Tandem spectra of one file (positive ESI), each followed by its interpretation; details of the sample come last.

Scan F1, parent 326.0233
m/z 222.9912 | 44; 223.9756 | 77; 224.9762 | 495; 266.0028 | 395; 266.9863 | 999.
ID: Likely inorganic or metal-containing ion. (p = 0.80). tR 78.7 min.

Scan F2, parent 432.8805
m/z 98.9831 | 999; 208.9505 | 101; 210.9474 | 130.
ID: Likely inorganic or metal-containing ion. (p = 0.80). tR 79.3 min.

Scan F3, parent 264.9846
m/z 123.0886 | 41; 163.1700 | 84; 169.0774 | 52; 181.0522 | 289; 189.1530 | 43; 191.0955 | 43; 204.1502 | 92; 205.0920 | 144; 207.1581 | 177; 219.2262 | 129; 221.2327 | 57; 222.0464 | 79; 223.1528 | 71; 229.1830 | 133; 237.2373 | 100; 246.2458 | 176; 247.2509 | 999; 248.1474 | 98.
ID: Likely inorganic or metal-containing ion. A better scan would help confirm this. (p = 0.78). tR 79.6 min.

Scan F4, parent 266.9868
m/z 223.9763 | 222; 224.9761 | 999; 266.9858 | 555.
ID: Likely inorganic or metal-containing ion. (p = 0.80). tR 79.7 min.

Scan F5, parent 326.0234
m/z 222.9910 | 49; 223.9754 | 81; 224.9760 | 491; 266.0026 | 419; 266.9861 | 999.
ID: Likely inorganic or metal-containing ion. (p = 0.80). tR 79.7 min.

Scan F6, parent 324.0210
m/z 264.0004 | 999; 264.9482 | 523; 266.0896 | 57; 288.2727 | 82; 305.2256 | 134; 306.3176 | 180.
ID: Precursor loses C3H9N to 264.9482, C2H4O2 to 264.0004. No confident formula. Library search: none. tR 80.1 min.

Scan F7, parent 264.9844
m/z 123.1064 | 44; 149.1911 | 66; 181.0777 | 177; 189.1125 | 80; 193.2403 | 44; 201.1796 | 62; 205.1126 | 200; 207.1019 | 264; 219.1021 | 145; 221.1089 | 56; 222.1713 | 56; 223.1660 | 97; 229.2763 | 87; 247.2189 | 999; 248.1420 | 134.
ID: Likely inorganic or metal-containing ion. A better scan would help confirm this. (p = 0.78). tR 80.6 min.

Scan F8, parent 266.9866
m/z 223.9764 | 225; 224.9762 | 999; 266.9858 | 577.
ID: Likely inorganic or metal-containing ion. (p = 0.80). tR 80.7 min.

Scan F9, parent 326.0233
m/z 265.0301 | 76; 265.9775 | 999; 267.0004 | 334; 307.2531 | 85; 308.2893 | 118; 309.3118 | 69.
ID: Likely inorganic or metal-containing ion. A better scan would help confirm this. (p = 0.78). tR 80.8 min.

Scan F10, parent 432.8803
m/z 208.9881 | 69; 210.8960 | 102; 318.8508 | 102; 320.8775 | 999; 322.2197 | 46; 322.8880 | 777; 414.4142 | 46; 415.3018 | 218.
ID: Likely inorganic or metal-containing ion. A better scan would help confirm this. (p = 0.77). tR 80.8 min.

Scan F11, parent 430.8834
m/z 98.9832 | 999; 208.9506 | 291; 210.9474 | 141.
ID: Likely inorganic or metal-containing ion. (p = 0.80). tR 81.0 min.

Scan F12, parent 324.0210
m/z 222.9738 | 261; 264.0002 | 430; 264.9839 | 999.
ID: Likely inorganic or metal-containing ion. A better scan would help confirm this. (p = 0.66). tR 81.2 min.

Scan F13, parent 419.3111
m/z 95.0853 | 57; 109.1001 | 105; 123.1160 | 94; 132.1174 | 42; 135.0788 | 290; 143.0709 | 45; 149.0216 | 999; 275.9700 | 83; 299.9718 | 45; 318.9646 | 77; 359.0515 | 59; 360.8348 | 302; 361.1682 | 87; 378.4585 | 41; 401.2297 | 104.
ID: By mass alone: 123.1160 C9H15+, 95.0853 C7H11+. No confident formula. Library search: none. tR 81.7 min.

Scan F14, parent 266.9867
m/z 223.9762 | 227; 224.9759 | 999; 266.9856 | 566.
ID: Likely inorganic or metal-containing ion. (p = 0.80). tR 81.7 min.

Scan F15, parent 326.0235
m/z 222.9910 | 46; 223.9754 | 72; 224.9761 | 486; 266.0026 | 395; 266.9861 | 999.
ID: Likely inorganic or metal-containing ion. (p = 0.80). tR 81.8 min.

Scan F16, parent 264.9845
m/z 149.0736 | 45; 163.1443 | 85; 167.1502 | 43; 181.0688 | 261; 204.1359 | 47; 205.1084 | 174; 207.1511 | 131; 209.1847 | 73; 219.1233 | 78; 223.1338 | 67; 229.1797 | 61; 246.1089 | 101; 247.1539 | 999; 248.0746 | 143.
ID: Likely inorganic or metal-containing ion. A better scan would help confirm this. (p = 0.78). tR 81.8 min.

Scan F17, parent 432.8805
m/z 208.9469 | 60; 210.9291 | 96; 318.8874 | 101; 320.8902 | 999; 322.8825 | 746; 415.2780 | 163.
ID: Likely inorganic or metal-containing ion. A better scan would help confirm this. (p = 0.78). tR 81.9 min.

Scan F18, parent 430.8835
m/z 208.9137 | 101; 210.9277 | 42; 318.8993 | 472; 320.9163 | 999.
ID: Likely inorganic or metal-containing ion. (p = 0.65). tR 82.0 min.

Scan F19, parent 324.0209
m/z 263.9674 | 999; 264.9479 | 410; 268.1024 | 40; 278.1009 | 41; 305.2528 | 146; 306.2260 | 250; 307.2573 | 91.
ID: Likely inorganic or metal-containing ion. A better scan would help confirm this. (p = 0.76). tR 82.3 min.

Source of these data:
Organism: Homo sapiens
Acquired on: LTQ Orbitrap Velos
Method: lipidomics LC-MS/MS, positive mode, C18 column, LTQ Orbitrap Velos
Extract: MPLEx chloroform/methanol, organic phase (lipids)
Material: cultured lung cells, lipid extract
Time: 24 h
Strain: Calu-3
Treatment: pandemic H1N1 influenza virus (Cal04)
Project: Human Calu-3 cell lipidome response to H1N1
Tags: omics, lipidomics, H7N9
